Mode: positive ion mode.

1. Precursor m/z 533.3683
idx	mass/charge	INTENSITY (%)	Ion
1	111.087	9
2	135.116	25	C10H15+
3	136.118	9
4	137.132	12	C10H17+
5	153.128	100	C10H17O+
6	163.155	11
7	171.142	40
8	179.140	16
9	181.159	37	C12H21O+
10	199.169	15	C12H23O2+
ID: Ion C28H53O9+, likely [M+H]+ of C28H52O9; structure open. Likely class: Fatty Acyls. (p = 0.89). Eluted at 5.4 min.
Structure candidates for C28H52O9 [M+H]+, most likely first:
  CCCCCCCCCC(CC(=O)OC(CCCCCCC)CC(=O)O)OC1OC(C)C(O)C(O)C1O, p=0.24
  CCCCCCCCCC(CC(=O)O)OC(=O)CC(CCCCCCC)OC1OC(C)C(O)C(O)C1O, p=0.23
  not listed, p=0.53

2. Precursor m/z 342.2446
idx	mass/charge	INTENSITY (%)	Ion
1	159.070	12
2	162.059	5
3	172.078	19	C11H10NO+
4	175.063	11
5	186.090	7	C12H12NO+
6	188.072	11	C11H10NO2+
7	200.107	10	C13H14NO+
8	244.122	6
9	324.234	17	C22H30NO+ (H2O lost)
10	342.244	100
ID: Best ion formula, uncertain: C22H32NO2+. (p = 0.71). Eluted at 5.4 min.
Structure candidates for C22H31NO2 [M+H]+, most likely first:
  12-(8-methoxyquinolin-2-yl)dodec-1-en-1-ol, COc1cccc2ccc(CCCCCCCCCCC=CO)nc12, p=0.21
  9-[8-(cyclopropylmethoxy)quinolin-2-yl]nonan-1-ol, OCCCCCCCCCc1ccc2cccc(OCC3CC3)c2n1, p=0.06
  1-(8-hydroxy-2-methylquinolin-5-yl)dodecan-1-one, CCCCCCCCCCCC(=O)c1ccc(O)c2nc(C)ccc12, p=0.05
  not listed, p=0.68

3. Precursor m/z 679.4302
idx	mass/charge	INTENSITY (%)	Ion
1	129.059	17
2	135.118	27	C10H15+
3	153.054	15	C8H9O3+
4	153.128	100	C10H17O+
5	163.149	39	C12H19+
6	171.138	72	C10H19O2+
7	181.158	90	C12H21O+
8	199.170	80	C12H23O2+
9	239.094	27	C12H15O5+
10	293.125	17	C12H21O8+
ID: Tentatively CCCCCCCCCC(CC(=O)OC(CCCCCCC)CC(=O)O)OC1OC(C)C(O)C(O)C1OC1OC(C)C(O)C(O)C1O or a related isomer (C34H62O13, [M+H]+). Likely class: Fatty Acyls. (p = 0.52). Eluted at 5.4 min.
Structure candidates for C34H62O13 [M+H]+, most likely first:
  CCCCCCCCCC(CC(=O)OC(CCCCCCC)CC(=O)O)OC1OC(C)C(O)C(O)C1OC1OC(C)C(O)C(O)C1O, p=0.18
  CCCCCCCCCC(CC(=O)O)OC(=O)CC(CCCCCCC)OC1OC(C)C(O)C(O)C1OC1OC(C)C(O)C(O)C1O, p=0.14
  not listed, p=0.68

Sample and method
Organism or sample type: Pseudomonas aeruginosa
Instrument: microTOF LC
Study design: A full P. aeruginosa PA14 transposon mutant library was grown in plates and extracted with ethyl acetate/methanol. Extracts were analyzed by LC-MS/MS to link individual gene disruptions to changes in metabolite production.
Strain: PA14
Genotype: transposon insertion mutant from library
Extract: ethyl acetate/methanol
Dataset: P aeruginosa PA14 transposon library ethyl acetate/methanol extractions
